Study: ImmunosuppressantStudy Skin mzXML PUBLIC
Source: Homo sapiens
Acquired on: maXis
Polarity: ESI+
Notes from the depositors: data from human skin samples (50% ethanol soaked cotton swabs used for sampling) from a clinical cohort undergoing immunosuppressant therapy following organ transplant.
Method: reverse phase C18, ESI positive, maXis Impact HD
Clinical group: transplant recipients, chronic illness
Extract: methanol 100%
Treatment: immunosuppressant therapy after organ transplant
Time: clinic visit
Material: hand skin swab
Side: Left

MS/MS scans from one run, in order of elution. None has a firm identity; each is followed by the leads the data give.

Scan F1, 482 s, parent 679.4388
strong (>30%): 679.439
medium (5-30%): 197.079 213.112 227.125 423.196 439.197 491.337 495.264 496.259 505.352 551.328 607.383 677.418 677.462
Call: Ion formula C36H64NaO10+; adduct and structure open. Another ion of the same compound would help confirm this.

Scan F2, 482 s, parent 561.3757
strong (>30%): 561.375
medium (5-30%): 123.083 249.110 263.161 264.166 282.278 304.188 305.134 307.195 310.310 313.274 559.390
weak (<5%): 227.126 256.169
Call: Tentative composition C31H54NaO7+. This scan alone may not settle the call.

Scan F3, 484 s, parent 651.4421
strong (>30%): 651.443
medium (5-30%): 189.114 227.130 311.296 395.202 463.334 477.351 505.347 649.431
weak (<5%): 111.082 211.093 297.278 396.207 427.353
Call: No confident match or formula.

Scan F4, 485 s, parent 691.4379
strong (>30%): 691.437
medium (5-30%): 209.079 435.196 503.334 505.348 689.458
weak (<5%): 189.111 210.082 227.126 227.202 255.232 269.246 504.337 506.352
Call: Tentative composition C37H64NaO10+.
Fragment ions: m/z 691.437 precursor | m/z 505.348 C28H50NaO6+ | m/z 255.232 C16H31O2+ | m/z 209.079 C9H14NaO4+ | m/z 189.111 C9H17O4+

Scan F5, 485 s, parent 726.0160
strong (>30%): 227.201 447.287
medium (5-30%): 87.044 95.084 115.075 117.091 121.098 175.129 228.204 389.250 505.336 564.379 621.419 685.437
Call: Tentative composition C26H30Br2N7O4S2+.

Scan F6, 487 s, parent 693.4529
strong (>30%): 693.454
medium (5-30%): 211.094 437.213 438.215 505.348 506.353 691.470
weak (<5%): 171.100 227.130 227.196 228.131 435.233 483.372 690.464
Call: Tentative composition C37H66NaO10+.
Fragment ions: m/z 693.454 precursor | m/z 505.348 C28H50NaO6+ | m/z 437.213 C21H34NaO8+ | m/z 435.233 C22H36NaO7+ | m/z 211.094 C9H16NaO4+ | m/z 171.100 C7H16NaO3+

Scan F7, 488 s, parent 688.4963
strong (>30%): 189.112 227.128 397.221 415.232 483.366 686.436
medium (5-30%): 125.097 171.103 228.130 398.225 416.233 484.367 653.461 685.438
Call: Tentative composition C37H70NO10+.
Fragment ions: m/z 653.461 C37H65O9+ | m/z 483.366 C28H51O6+ | m/z 415.232 C21H35O8+ | m/z 227.128 C12H19O4+ | m/z 189.112 C9H17O4+

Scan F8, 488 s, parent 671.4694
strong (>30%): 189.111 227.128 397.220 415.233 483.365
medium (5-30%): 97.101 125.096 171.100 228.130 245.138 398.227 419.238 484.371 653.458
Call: Tentative composition C37H67O10+.
Fragment ions: m/z 653.458 C37H65O9+ | m/z 415.233 C21H35O8+ | m/z 397.220 C21H33O7+ | m/z 245.138 C12H21O5+ | m/z 227.128 C12H19O4+ | m/z 189.111 C9H17O4+ | m/z 125.096 C8H13O+ | m/z 97.101 C7H13+

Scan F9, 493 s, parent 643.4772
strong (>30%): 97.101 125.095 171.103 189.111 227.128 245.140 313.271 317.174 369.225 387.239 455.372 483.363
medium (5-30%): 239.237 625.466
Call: Ion formula C36H67O9+; adduct and structure open. Another ion of the same compound would help confirm this.

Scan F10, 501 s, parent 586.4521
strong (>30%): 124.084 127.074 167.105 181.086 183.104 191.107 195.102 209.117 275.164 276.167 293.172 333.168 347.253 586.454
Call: No annotation.

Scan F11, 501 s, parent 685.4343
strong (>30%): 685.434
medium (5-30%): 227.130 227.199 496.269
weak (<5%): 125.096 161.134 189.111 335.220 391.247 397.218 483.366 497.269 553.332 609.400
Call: Tentative composition C42H63NaO4P+. Another ion of the same compound would help confirm this.

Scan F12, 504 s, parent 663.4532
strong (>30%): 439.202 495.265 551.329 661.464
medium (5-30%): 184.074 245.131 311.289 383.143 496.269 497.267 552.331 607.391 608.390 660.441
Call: [M+H]+ of C42H63O4P, probably Tris(2,4-di-tert-butylphenyl)phosphate, CC(C)(C)c1ccc(OP(=O)(Oc2ccc(C(C)(C)C)cc2C(C)(C)C)Oc2ccc(C(C)(C)C)cc2C(C)(C)C)c(C(C)(C)C)c1. Class: Organic phosphoric acids and derivatives. Confidence 0.79.
Candidates for C42H63O4P [M+H]+, with the chance of each: Tris(2,4-di-tert-butylphenyl)phosphate, CC(C)(C)c1ccc(OP(=O)(Oc2ccc(C(C)(C)C)cc2C(C)(C)C)Oc2ccc(C(C)(C)C)cc2C(C)(C)C)c(C(C)(C)C)c1: 0.79 | none of these: 0.21
Fragment ions: m/z 607.391 C38H56O4P+ | m/z 551.329 C34H48O4P+ | m/z 495.265 C30H40O4P+ | m/z 439.202 C26H32O4P+ | m/z 383.143 C22H24O4P+

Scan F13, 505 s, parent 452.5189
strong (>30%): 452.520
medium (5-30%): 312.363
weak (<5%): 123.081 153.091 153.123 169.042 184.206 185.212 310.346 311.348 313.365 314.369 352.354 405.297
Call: Likely formula C31H66N ([M]+, ion C31H66N+). Confidence 0.75.
Candidates for C31H66N [M]+, with the chance of each: tris-decyl(methyl)azanium, CCCCCCCCCC[N+](C)(CCCCCCCCCC)CCCCCCCCCC: 0.38 | decyl-dimethyl-nonadecylazanium, CCCCCCCCCCCCCCCCCCC[N+](C)(C)CCCCCCCCCC: 0.03 | none of these: 0.59
Fragment ions: m/z 452.520 precursor | m/z 312.363 C21H46N+ | m/z 310.346 C21H44N+ | m/z 184.206 C12H26N+

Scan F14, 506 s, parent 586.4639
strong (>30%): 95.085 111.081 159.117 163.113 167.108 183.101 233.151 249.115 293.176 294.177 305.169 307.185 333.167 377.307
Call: Fragments with one fitting formula: 163.113 C11H15O+, 159.117 C12H15+, 111.081 C7H11O+.

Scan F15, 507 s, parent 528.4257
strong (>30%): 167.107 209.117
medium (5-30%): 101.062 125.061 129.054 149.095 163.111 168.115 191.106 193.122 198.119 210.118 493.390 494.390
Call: Tentative composition C30H58NO6+. This scan alone may not settle the call. Confidence 0.74.
Fragment ions: m/z 493.390 C30H53O5+ | m/z 209.117 C12H17O3+ | m/z 193.122 C12H17O2+ | m/z 191.106 C12H15O2+ | m/z 167.107 C10H15O2+ | m/z 129.054 C6H9O3+

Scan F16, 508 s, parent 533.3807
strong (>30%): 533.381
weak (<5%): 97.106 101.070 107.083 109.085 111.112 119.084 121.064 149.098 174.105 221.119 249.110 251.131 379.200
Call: Tentative composition C30H54NaO6+.

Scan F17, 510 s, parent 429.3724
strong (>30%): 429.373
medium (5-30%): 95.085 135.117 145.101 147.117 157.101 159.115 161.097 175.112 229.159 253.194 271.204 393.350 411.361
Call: Likely formula C29H48O2 ([M+H]+, ion C29H49O2+). Class: Steroids and steroid derivatives. Confidence 0.85.
Candidates for C29H48O2 [M+H]+, with the chance of each: CCC(CCC(C)C1CCC2C3C(=O)C=C4CC(O)CCC4(C)C3CCC12C)C(C)C: 0.24 | 6alpha-hydroxystigmast-4-en-3-one, CCC(CCC(C)C1CCC2C3CC(O)C4=CC(=O)CCC4(C)C3CCC12C)C(C)C: 0.10 | CCC(CCC(C)C1CCC2C3C(C=O)=C4CC(O)CCC4(C)C3CCC12C)C(C)C: 0.05 | none of these: 0.61
Fragment ions: m/z 429.373 precursor | m/z 411.361 C29H47O+ | m/z 393.350 C29H45+ | m/z 229.159 C16H21O+ | m/z 175.112 C12H15O+ | m/z 161.097 C11H13O+ | m/z 157.101 C12H13+ | m/z 147.117 C11H15+ | m/z 145.101 C11H13+ | m/z 135.117 C10H15+ | m/z 95.085 C7H11+

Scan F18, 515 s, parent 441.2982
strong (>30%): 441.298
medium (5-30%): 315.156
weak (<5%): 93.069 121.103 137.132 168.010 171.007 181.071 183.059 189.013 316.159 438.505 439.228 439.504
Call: Tentative composition C26H42NaO4+. Class: Benzene and substituted derivatives. Confidence 0.87.
Candidates for C26H42O4 [M+Na]+, with the chance of each: Diisononyl phthalate, CC(C)CCCCCCOC(=O)c1ccccc1C(=O)OCCCCCCC(C)C: 0.34 | CCCCC(CC)CCOC(=O)c1ccccc1C(=O)OCC(C)CCC(C)CC: 0.06 | CCCC(C)CC(C)COC(=O)c1ccccc1C(=O)OCCCC(C)CC(C)C: 0.05 | Bis(3,5,5-trimethylhexyl) phthalate, CC(CCOC(=O)c1ccccc1C(=O)OCCC(C)CC(C)(C)C)CC(C)(C)C: 0.03 | none of these: 0.52
Fragment ions: m/z 441.298 precursor | m/z 315.156 C17H24NaO4+ | m/z 137.132 C10H17+

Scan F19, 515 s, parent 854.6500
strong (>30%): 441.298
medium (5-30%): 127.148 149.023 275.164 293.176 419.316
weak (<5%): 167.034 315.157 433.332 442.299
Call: [2M+NH4]+ of C26H42O4; a weak lead is Diisononyl phthalate, CC(C)CCCCCCOC(=O)c1ccccc1C(=O)OCCCCCCC(C)C or something close to it. Another ion of the same compound would help confirm this. Confidence 0.51.
Fragment ions: m/z 441.298 C28H41O4+ | m/z 419.316 C26H43O4+ | m/z 293.176 C17H25O4+ | m/z 275.164 C17H23O3+ | m/z 167.034 C8H7O4+ | m/z 149.023 C8H5O3+ | m/z 127.148 C9H19+

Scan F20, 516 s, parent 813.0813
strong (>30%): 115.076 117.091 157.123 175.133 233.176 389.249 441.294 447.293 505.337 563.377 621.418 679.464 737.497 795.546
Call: Fragments with one fitting formula: 157.123 C9H17O2+, 115.076 C6H11O2+.

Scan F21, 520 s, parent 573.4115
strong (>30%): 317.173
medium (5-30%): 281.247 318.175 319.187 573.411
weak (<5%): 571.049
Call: Likely formula C33H58O6 ([M+Na]+, ion C33H58NaO6+). Confidence 0.89.
Fragment ions: m/z 573.411 precursor | m/z 319.187 C17H28NaO4+ | m/z 317.173 C17H26NaO4+ | m/z 281.247 C18H33O2+

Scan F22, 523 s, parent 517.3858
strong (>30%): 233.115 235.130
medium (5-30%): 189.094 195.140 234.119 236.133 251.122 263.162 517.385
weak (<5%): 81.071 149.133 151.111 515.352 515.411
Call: Likely formula C30H54O5 ([M+Na]+, ion C30H54NaO5+). This scan alone may not settle the call. Confidence 0.82.
Fragment ions: m/z 517.385 precursor | m/z 263.162 C14H24NaO3+ | m/z 235.130 C12H20NaO3+ | m/z 233.115 C12H18NaO3+ | m/z 151.111 C10H15O+ | m/z 149.133 C11H17+

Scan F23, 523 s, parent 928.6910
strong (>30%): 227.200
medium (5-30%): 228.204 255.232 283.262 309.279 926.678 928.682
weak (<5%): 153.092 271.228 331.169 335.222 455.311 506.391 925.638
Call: Likely formula C48H94O15 ([M+NH4]+, ion C48H98NO15+). Class: Glycerolipids. This scan alone may not settle the call. Confidence 0.89.
Candidates for C48H94O15 [M+NH4]+, with the chance of each: CCCCCCCCCCCC(=O)OCCOCCOCCOCCOCCOCCOCCOCCOCCOCCOCCOCCOC(=O)CCCCCCCCCCC: 0.43 | CCCCCCCCCCCCCC(=O)OCCOCCOCCOCCOCCOCCOCCOCCOCCOCCOCCOCCOC(=O)CCCCCCCCC (in silico): 0.04 | none of these: 0.53
Fragment ions: m/z 309.279 C20H37O2+ | m/z 283.262 C18H35O2+ | m/z 255.232 C16H31O2+ | m/z 227.200 C14H27O2+

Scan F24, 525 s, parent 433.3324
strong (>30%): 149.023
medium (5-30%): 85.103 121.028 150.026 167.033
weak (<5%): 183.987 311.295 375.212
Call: Likely formula C27H44O4 ([M+H]+, ion C27H45O4+). Class: Benzene and substituted derivatives. Confidence 0.72.
Fragment ions: m/z 149.023 C8H5O3+ | m/z 121.028 C7H5O2+

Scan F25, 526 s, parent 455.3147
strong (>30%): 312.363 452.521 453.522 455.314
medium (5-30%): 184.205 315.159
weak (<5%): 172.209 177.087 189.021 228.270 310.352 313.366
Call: Tentative composition C27H44NaO4+. Another ion of the same compound would help confirm this. Some main peaks are unassigned, so the spectrum may be mixed.

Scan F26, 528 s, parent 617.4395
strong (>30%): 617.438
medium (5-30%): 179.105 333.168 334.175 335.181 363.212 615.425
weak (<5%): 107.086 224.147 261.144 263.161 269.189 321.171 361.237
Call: Fragments with one fitting formula: 107.086 C8H11+.

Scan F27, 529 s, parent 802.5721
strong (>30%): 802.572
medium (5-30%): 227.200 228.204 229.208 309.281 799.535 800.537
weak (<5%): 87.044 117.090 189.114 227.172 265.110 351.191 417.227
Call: Tentative composition C42H82NaO12+. What was isolated is the M+1 isotope of that ion.

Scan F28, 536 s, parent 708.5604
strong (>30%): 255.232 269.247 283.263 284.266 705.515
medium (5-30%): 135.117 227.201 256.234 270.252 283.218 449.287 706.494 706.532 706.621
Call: Likely formula C38H74O10 ([M+NH4]+, ion C38H78NO10+). This scan alone may not settle the call. Confidence 0.70.
Fragment ions: m/z 283.263 C18H35O2+ | m/z 269.247 C17H33O2+ | m/z 255.232 C16H31O2+ | m/z 227.201 C14H27O2+ | m/z 135.117 C10H15+

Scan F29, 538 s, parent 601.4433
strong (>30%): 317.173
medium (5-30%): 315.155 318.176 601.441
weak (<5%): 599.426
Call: Tentative composition C37H61O6+. This scan alone may not settle the call. Confidence 0.74.
Fragment ions: m/z 601.441 precursor | m/z 317.173 C19H25O4+
